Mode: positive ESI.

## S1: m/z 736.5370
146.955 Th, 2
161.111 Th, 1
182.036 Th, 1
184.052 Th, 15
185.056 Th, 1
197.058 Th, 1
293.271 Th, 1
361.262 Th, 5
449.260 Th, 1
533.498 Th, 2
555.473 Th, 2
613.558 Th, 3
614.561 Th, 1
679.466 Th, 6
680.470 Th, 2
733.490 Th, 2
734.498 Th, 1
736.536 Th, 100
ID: A weak lead: HexCer 34:2;O3, C40H75NO9, [M+Na]+. This ion alone may not settle the call. RT = 543 s.
Peaks:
184.052 = C12H8O2+•
361.262 = C22H35NO3+•
736.536 = precursor

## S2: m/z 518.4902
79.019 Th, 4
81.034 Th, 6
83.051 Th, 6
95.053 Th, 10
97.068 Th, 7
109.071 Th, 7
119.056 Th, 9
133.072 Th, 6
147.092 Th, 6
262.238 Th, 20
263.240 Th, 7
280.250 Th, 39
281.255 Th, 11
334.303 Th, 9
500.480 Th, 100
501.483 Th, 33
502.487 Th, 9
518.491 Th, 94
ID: Precursor loses H2O to 500.480. By mass alone: 147.092 C9H11N2+, 81.034 C5H5O+. RT = 539 s

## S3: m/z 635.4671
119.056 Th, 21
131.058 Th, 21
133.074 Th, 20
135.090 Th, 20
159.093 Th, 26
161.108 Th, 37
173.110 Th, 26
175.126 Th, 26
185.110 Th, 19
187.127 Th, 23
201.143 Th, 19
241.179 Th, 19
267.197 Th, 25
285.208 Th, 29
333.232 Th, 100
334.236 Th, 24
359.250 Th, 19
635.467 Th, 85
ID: No confident match or formula. RT = 492 s

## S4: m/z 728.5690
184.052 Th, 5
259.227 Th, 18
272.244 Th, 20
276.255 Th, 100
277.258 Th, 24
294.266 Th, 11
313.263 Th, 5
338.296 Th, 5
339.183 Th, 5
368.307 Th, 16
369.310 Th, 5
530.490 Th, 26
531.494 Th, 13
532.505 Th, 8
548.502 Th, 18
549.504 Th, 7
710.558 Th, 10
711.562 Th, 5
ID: Ion formula probably C41H78NO9+. A better scan would help confirm this. RT = 554 s

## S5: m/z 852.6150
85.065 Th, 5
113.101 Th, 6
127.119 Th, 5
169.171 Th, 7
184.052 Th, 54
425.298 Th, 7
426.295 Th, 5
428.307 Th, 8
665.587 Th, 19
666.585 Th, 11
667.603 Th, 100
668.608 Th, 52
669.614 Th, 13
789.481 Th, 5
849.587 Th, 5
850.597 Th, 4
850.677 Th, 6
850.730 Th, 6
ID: Ion formula probably C48H87NO9P+. RT = 517 s.
Peaks:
85.065 = C5H9O+
665.587 = C45H77O3+
667.603 = C45H79O3+

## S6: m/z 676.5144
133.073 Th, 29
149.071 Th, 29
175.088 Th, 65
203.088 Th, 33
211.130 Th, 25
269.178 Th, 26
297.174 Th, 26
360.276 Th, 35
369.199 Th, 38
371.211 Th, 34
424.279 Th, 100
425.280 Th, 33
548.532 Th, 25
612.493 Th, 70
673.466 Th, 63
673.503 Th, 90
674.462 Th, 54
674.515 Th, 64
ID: Not annotated. RT = 573 s

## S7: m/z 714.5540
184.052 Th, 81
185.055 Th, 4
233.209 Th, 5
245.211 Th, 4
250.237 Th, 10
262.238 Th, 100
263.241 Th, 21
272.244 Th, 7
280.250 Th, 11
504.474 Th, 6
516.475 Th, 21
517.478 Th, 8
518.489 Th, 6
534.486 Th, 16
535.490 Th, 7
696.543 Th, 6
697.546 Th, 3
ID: Likely the lipid HexCer 34:2;O3 (C40H75NO9, [M+H]+). RT = 542 s.
Peaks:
184.052 = C12H8O2+•
245.211 = C14H29O3+
262.238 = C14H32NO3+
534.486 = C34H64NO3+
696.543 = C40H74NO8+ (H2O lost)

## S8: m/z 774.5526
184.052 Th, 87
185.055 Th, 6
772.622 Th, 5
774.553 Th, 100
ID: Likely the lipid HexCer 37:4;O3 (C43H77NO9, [M+Na]+). A better scan would help confirm this. RT = 563 s.
Peaks:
184.052 = C12H8O2+•
774.553 = precursor

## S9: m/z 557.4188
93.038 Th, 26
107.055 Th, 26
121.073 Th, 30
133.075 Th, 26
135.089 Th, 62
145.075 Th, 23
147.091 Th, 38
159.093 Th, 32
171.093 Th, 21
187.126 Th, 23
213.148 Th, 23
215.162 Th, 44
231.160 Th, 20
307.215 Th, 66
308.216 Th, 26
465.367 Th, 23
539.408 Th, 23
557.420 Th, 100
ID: Precursor loses H2O to 539.408. RT = 502 s

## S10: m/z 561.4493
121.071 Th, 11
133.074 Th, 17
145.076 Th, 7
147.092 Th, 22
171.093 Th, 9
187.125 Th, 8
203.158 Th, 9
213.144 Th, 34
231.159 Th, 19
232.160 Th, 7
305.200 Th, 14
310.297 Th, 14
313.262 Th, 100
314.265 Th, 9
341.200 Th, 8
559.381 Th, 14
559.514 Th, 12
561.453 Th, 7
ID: By mass alone: 147.092 C9H11N2+, 145.076 C9H9N2+. RT = 510 s

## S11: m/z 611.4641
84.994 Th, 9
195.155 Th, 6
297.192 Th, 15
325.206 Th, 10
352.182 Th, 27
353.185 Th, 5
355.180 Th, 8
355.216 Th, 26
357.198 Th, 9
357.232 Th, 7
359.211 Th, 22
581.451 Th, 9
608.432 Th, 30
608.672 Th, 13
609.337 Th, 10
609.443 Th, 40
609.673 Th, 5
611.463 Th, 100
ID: Precursor loses CH2O to 581.451. RT = 584 s

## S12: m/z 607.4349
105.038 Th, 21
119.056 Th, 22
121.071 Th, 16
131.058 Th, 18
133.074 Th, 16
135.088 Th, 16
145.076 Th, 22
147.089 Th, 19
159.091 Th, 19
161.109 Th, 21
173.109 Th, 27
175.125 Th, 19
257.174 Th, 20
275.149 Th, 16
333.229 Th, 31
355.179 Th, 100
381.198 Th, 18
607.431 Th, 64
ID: By mass alone: 159.091 C10H11N2+, 145.076 C9H9N2+. RT = 513 s

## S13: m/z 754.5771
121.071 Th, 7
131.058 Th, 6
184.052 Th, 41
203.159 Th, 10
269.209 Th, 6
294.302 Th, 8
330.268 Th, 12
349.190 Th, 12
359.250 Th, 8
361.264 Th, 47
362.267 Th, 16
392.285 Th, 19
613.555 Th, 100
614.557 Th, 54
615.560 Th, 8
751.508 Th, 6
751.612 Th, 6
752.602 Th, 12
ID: Ion formula probably C43H81NO7P+. RT = 530 s.
Peaks:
613.555 = C41H73O3+

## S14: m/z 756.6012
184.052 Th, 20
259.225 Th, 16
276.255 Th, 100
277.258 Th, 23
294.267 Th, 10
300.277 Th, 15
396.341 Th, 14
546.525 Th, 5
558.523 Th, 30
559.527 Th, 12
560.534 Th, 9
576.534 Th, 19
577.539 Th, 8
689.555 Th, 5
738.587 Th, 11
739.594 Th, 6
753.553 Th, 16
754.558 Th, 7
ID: Ion formula probably C43H82NO9+. A better scan would help confirm this. RT = 593 s

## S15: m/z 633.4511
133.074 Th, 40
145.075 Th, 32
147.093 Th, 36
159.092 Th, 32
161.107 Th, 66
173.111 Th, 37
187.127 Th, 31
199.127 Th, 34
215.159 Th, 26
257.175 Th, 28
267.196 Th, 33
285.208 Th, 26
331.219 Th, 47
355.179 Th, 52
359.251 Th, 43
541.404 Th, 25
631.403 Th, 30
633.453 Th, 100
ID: By mass alone: 161.107 C10H13N2+. RT = 484 s

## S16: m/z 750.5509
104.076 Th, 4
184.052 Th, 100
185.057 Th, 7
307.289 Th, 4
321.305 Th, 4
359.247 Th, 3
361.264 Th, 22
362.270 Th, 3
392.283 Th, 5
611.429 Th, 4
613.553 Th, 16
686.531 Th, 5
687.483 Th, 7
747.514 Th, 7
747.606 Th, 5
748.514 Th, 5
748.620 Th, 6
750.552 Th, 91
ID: Likely the lipid HexCer 35:2;O3 (C41H77NO9, [M+Na]+). This ion alone may not settle the call. RT = 557 s.
Peaks:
184.052 = C12H8O2+•
613.553 = C39H74NaO3+
750.552 = precursor

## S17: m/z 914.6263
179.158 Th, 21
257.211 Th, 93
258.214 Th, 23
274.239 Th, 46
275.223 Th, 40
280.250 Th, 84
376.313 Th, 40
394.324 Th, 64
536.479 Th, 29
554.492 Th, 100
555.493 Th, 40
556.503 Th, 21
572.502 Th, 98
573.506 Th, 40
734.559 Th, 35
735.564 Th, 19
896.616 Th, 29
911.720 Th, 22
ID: Precursor loses H2O to 896.616, C6H12O6 to 734.559. RT = 524 s

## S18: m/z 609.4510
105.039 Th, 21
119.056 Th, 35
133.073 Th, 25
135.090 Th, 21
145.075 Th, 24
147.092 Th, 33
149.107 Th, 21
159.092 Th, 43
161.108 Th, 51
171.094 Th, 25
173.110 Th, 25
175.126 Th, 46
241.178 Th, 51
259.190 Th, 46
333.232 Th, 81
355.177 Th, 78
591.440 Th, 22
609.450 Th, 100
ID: Precursor loses H2O to 591.440. By mass alone: 149.107 C9H13N2+, 147.092 C9H11N2+. RT = 523 s

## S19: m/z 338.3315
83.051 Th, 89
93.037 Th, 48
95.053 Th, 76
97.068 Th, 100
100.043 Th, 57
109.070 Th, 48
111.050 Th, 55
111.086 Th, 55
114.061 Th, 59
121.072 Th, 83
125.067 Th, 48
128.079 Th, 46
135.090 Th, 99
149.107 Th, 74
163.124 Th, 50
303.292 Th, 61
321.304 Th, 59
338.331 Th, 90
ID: Precursor loses NH3 to 321.304. RT = 523 s

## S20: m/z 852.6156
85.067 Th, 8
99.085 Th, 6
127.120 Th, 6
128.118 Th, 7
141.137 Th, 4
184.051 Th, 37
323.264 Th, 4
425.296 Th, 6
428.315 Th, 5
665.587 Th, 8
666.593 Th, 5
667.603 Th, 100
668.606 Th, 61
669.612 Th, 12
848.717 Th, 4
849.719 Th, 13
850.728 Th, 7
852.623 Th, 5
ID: Ion formula probably C48H87NO9P+. RT = 585 s.
Peaks:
665.587 = C45H77O3+
666.593 = C41H81NO3P+
667.603 = C45H79O3+

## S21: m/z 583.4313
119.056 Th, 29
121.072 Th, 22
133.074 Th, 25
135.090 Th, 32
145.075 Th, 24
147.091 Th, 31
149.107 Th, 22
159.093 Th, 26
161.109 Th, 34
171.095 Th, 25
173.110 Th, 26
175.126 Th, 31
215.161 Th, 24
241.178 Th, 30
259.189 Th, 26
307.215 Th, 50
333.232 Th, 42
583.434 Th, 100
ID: By mass alone: 149.107 C9H13N2+, 147.091 C9H11N2+. RT = 511 s

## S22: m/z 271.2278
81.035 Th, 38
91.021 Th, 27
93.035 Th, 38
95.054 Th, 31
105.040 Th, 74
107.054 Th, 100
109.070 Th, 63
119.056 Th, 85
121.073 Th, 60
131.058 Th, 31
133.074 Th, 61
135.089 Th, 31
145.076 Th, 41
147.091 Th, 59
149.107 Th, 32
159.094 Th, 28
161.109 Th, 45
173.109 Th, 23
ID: Unknown. RT = 500 s

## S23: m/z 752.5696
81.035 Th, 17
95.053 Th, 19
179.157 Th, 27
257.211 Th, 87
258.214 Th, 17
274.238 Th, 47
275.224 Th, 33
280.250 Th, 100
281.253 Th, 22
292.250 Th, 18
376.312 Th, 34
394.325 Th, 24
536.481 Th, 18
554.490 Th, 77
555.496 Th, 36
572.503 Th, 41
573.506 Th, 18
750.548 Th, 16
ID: Ion formula probably C43H78NO9+. This ion alone may not settle the call. RT = 560 s

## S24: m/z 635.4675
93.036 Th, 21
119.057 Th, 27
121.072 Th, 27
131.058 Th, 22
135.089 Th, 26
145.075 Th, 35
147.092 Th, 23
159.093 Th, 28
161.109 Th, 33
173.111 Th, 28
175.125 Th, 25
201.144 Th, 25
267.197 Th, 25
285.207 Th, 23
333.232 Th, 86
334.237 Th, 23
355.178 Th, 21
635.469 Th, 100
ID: Unknown. RT = 535 s

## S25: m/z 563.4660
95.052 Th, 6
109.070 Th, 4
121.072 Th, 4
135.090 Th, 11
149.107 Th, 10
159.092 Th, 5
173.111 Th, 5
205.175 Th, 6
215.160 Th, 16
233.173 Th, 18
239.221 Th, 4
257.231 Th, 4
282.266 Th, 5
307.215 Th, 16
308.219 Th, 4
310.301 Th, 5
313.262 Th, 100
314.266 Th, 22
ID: Tentative formulas, best first: C30H63N2O7+ 0.22. By mass alone: 149.107 C9H13N2+. RT = 531 s

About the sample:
Source: Sarcophyton glaucum
Mass spectrometer: maXis
Material: soft coral crude extract
Extract: dichloromethane-methanol (1:1)
Strain: S. glaucum clade F
Setting: West Channel
Latitude and longitude as deposited: 7.54 N, 134.47 E
Method: C18 reverse phase, ESI positive, maXis
Dataset: Sarcophyton coral samples from Palau
MassIVE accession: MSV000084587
